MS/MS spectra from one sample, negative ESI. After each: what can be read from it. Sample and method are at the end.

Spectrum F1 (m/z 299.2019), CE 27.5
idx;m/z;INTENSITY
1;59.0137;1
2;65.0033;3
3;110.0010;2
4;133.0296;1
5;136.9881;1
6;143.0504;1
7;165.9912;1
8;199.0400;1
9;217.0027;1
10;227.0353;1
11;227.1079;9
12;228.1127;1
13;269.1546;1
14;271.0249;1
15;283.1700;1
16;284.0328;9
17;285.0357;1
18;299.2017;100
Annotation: Ion formula probably C20H27O2-.

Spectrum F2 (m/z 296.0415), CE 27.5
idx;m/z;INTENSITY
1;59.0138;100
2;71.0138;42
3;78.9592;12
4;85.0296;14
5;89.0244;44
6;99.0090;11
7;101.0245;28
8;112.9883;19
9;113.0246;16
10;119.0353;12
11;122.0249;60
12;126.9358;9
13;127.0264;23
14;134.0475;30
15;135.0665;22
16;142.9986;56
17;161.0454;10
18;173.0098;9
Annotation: Ion formula probably C12H10NO8-.
Annotated peaks: 173.0098 C6H5O6-; 142.9986 C5H3O5-; 122.0249 C6H4NO2-; 113.0246 C5H5O3-; 112.9883 C4HO4-; 101.0245 C4H5O3-; 99.0090 C4H3O3-; 89.0244 C3H5O3-; 85.0296 C4H5O2-; 71.0138 C3H3O2-; 59.0138 C2H3O2-

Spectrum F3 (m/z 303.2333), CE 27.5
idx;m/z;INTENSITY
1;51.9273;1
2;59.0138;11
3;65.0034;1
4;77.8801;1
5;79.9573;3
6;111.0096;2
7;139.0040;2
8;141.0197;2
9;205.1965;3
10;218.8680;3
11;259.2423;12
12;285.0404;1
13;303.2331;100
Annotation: By mass alone: 59.0138 C2H3O2-.

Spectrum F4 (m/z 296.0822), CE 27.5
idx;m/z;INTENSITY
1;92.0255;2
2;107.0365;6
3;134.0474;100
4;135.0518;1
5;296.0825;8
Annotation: [M-H]- of C11H15N5O3S; best candidate, uncertain: 5'-methylthioadenosine, CSCC1OC(n2cnc3c(N)ncnc32)C(O)C1O.
Annotated peaks: 296.0825 C11H14N5O3S- (precursor); 134.0474 C5H4N5-; 107.0365 C4H3N4-
Structure candidates for C11H15N5O3S [M-H]-, most likely first: 5'-methylthioadenosine, CSCC1OC(n2cnc3c(N)ncnc32)C(O)C1O 52%; something else 48%

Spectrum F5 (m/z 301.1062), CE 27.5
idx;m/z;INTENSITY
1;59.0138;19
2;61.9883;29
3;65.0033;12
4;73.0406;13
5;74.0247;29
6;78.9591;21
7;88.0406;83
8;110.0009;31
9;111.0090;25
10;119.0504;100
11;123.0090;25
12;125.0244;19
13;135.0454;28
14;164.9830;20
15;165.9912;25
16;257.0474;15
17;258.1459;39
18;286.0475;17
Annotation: By mass alone: 125.0244 C6H5O3-, 111.0090 C5H3O3-, 88.0406 C3H6NO2-, 74.0247 C2H4NO2-, 73.0406 C2H5N2O-, 59.0138 C2H3O2-.

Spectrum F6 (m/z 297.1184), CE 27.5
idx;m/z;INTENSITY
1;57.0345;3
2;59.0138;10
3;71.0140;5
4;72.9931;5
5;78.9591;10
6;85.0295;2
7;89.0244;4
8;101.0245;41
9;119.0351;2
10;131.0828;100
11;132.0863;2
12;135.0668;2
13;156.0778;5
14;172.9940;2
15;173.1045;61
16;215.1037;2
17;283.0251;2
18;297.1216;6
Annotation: By mass alone: 173.1045 C6H13N4O2-, 131.0828 C5H11N2O2-, 101.0245 C4H5O3-, 59.0138 C2H3O2-.

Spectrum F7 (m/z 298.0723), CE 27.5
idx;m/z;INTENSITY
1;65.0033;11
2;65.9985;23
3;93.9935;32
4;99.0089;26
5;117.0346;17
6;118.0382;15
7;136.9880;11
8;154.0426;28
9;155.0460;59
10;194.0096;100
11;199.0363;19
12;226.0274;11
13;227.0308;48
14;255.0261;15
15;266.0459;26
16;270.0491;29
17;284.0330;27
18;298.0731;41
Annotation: C16H12NO5-; most likely C16H13NO5 as [M-H]-. No structure assigned.
Annotated peaks: 298.0731 C16H12NO5- (precursor); 266.0459 C15H8NO4- loss of CH4O; 154.0426 C11H6O-•; 117.0346 C8H5O-; 99.0089 C4H3O3-; 93.9935 C4NO2-; 65.9985 C3NO-; 65.0033 C4HO-

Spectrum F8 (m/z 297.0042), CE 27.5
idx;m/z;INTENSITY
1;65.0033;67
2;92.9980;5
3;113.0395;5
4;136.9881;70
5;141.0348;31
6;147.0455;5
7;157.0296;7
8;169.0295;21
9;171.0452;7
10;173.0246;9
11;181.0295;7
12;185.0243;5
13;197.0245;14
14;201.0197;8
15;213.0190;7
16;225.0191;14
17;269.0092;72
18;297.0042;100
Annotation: C15H5O7-; most likely C15H6O7 as [M-H]-. No structure assigned.

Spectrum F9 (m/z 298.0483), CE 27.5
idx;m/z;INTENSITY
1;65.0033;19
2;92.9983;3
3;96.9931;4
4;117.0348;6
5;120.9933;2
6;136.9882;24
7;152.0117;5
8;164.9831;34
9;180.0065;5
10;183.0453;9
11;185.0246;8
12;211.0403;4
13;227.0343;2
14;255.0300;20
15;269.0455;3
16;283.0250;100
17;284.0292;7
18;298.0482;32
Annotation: Candidate ion formulas, none certain: C13H13ClNO5- (93% of fragment height).

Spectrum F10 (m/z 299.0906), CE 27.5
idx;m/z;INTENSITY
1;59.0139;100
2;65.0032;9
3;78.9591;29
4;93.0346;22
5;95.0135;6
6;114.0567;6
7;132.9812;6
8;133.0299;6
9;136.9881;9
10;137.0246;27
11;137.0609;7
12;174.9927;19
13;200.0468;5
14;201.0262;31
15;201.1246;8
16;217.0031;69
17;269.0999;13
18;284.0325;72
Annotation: By mass alone: 114.0567 C5H8NO2-, 95.0135 C5H3O2-, 93.0346 C6H5O-, 59.0139 C2H3O2-.

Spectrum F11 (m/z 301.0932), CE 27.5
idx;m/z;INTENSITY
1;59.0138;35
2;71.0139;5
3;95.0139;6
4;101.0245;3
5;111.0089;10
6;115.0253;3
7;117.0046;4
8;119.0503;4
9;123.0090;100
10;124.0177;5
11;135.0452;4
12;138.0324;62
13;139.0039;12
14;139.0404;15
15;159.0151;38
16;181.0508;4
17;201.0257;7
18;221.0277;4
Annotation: Tentatively Tachioside, COc1cc(OC2OC(CO)C(O)C(O)C2O)ccc1O or a related isomer (C13H18O8, [M-H]-). Class: Organooxygen compounds.
Annotated peaks: 181.0508 C9H9O4-; 159.0151 C2H7O8-; 139.0404 C7H7O3-; 138.0324 C7H6O3-•; 111.0089 C5H3O3-; 95.0139 C5H3O2-; 71.0139 C3H3O2-; 59.0138 C2H3O2-
Structure candidates for C13H18O8 [M-H]-, most likely first: Tachioside, COc1cc(OC2OC(CO)C(O)C(O)C2O)ccc1O 18%; Methoxybenzenediol + O-Hex, COc1cc(O)ccc1OC1OC(CO)C(O)C(O)C1O 5%; something else 77%

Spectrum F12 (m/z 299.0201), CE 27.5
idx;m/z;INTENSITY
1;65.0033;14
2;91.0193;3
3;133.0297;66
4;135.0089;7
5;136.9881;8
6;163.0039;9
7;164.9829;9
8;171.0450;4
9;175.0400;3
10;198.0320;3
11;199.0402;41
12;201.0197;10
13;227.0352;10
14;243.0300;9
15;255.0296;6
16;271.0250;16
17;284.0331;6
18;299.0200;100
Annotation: C15H7O7-; most likely C15H8O7 as [M-H]-. No structure assigned.
Annotated peaks: 299.0200 C15H7O7- (precursor); 243.0300 C13H7O5- loss of C2O2; 227.0352 C13H7O4- loss of C2O3; 199.0402 C12H7O3- loss of C3O4; 65.0033 C4HO-

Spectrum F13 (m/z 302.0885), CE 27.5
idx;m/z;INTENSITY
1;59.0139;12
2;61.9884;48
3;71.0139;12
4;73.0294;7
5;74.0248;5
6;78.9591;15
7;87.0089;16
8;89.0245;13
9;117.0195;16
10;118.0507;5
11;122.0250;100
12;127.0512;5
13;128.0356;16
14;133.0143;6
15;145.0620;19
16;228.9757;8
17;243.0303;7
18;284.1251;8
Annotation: Ion formula probably C12H16NO8-.
Annotated peaks: 133.0143 C4H5O5-; 128.0356 C5H6NO3-; 122.0250 C6H4NO2-; 118.0507 C4H8NO3-; 117.0195 C4H5O4-; 89.0245 C3H5O3-; 87.0089 C3H3O3-; 74.0248 C2H4NO2-; 73.0294 C3H5O2-; 71.0139 C3H3O2-; 59.0139 C2H3O2-

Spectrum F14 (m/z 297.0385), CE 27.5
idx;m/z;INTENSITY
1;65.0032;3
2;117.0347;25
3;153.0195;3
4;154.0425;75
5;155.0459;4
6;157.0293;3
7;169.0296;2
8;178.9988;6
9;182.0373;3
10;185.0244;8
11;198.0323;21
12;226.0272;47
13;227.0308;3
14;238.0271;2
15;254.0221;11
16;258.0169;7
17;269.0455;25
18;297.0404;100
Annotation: C16H9O6-; most likely C16H10O6 as [M-H]-. No structure assigned.
Annotated peaks: 297.0404 C16H9O6- (precursor); 269.0455 C15H9O5- loss of CO; 154.0425 C11H6O-•; 117.0347 C8H5O-; 65.0032 C4HO-

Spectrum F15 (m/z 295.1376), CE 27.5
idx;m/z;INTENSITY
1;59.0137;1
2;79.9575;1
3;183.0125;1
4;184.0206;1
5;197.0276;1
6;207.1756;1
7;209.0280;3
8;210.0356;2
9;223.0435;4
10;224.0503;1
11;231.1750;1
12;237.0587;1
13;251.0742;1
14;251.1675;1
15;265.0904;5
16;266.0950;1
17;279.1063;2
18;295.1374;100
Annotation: Tentatively C10-DATS, CCCCC1CCC(CC)c2ccc(S(=O)(=O)O)cc21 or a related isomer (C16H24O3S, [M-H]-). Class: Tetralins.
Annotated peaks: 295.1374 C16H23O3S- (precursor); 279.1063 C15H19O3S- loss of CH4; 265.0904 C14H17O3S- loss of C2H6; 251.0742 C13H15O3S- loss of C3H8; 237.0587 C12H13O3S- loss of C4H10; 231.1750 C16H23O- loss of O2S; 223.0435 C11H11O3S- loss of C5H12; 210.0356 C10H10O3S-•; 209.0280 C10H9O3S- loss of C6H14; 207.1756 C14H23O- loss of C2O2S; 197.0276 C9H9O3S- loss of C7H14; 184.0206 C8H8O3S-•; 183.0125 C8H7O3S-; 59.0137 C2H3O2-
Structure candidates for C16H24O3S [M-H]-, most likely first: C10-DATS, CCCCC1CCC(CC)c2ccc(S(=O)(=O)O)cc21 20%; CCCCCC1CCC(C)c2ccc(S(=O)(=O)O)cc21 7%; something else 73%

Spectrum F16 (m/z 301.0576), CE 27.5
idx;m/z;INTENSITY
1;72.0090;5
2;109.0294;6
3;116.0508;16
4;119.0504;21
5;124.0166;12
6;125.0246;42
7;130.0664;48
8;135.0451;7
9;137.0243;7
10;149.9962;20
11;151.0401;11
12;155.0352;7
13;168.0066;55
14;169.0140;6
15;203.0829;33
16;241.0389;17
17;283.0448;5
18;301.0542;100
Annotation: Candidate ion formulas, none certain: C13H9N4O5- (89% of fragment height); C10H13ClF3N2O3- (80% of fragment height). The first would be C13H10N4O5 as [M-H]-. Assuming C13H9N4O5-: main product ions: 169.0140 C7H5O5-, 137.0243 C7H5O3-, 125.0246 C6H5O3-, 116.0508 C8H6N-, 109.0294 C6H5O2-, 72.0090 C2H2NO2-.

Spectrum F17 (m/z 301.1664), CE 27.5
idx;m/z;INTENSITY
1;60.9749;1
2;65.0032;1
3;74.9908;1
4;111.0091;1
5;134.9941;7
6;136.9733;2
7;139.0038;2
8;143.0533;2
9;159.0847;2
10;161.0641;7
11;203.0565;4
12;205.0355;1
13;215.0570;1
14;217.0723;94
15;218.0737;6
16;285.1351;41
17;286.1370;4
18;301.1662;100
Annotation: Candidate ion formulas, none certain: C15H25O6- (64% of fragment height).

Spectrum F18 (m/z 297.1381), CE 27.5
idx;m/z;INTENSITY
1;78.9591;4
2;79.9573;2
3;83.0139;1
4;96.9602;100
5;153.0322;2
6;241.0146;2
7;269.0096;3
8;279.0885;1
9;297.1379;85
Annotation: Candidate ion formulas, none certain: C12H25O6S- (63% of fragment height).

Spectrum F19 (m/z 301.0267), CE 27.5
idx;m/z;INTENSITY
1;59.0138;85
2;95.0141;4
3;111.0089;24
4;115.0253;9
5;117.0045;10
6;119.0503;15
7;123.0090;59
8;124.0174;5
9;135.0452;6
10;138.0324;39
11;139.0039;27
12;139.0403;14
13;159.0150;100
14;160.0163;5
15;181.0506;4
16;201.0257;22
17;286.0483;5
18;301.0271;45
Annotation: By mass alone: 111.0089 C5H3O3-, 59.0138 C2H3O2-. Candidate ion formulas, none certain: C7H14N2O7PS- (78% of fragment height).

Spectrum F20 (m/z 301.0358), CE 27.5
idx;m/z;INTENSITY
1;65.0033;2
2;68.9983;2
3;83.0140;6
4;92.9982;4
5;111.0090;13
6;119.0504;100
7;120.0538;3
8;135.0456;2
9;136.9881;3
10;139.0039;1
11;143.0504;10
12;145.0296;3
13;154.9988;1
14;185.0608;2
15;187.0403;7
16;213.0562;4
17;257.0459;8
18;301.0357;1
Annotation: Ion formula C15H9O7-; adduct and structure open.

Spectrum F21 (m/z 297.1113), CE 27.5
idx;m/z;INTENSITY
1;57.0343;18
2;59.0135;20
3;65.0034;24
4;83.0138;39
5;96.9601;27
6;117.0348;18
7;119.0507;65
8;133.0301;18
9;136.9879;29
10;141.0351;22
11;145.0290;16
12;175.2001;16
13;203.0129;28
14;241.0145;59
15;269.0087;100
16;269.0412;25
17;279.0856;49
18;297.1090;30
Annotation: By mass alone: 83.0138 C4H3O2-, 59.0135 C2H3O2-, 57.0343 C3H5O-.

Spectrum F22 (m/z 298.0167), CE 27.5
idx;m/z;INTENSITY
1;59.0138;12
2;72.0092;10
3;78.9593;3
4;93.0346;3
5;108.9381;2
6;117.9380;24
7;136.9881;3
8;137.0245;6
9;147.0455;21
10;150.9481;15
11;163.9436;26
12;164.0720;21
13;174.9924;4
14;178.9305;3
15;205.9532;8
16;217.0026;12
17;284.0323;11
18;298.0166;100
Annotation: Ion formula probably C12H10Cl2N3O2-.
Annotated peaks: 298.0166 C12H10Cl2N3O2- (precursor); 205.9532 C5H2Cl2N3O2- loss of C7H8; 164.0720 C9H10NO2-; 150.9481 C3HCl2N2O-; 147.0455 C9H7O2-; 117.9380 C4Cl2-•; 93.0346 C6H5O-; 78.9593 CClO2-; 72.0092 C2H2NO2-; 59.0138 C2H3O2-

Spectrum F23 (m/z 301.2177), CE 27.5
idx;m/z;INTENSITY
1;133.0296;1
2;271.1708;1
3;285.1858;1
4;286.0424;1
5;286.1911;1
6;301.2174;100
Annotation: C20H29O2-; most likely C20H30O2 as [M-H]-. No structure assigned.
Annotated peaks: 301.2174 C20H29O2- (precursor); 285.1858 C19H25O2- loss of CH4; 271.1708 C18H23O2- loss of C2H6; 133.0296 C8H5O2-

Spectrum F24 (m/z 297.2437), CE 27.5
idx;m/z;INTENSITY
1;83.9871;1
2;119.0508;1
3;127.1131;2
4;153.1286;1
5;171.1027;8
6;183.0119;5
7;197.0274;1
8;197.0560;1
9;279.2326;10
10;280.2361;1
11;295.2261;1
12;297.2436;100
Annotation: A weak lead: FA 18:1;O, C18H34O3, [M-H]-.
Annotated peaks: 297.2436 C18H33O3- (precursor); 279.2326 C18H31O2- loss of H2O; 171.1027 C9H15O3-; 153.1286 C10H17O-; 127.1131 C8H15O-; 119.0508 C8H7O-

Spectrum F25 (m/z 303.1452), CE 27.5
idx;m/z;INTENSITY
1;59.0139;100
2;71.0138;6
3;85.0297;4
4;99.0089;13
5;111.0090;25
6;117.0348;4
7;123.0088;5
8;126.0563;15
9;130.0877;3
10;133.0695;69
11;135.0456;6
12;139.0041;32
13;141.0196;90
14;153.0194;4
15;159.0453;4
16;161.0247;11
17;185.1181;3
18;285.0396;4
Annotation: C14H23O7-; most likely C14H24O7 as [M-H]-. No structure assigned.
Annotated peaks: 161.0247 C9H5O3-; 159.0453 C10H7O2-; 153.0194 C7H5O4-; 141.0196 C6H5O4-; 135.0456 C8H7O2-; 111.0090 C5H3O3-; 99.0089 C4H3O3-; 71.0138 C3H3O2-; 59.0139 C2H3O2-

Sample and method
Organism listed for the study: Scutellaria barbata
MS platform: Q Exactive
Study: Reference metabolome of Scutellaria barbata, several tissues, redundant spectra removed
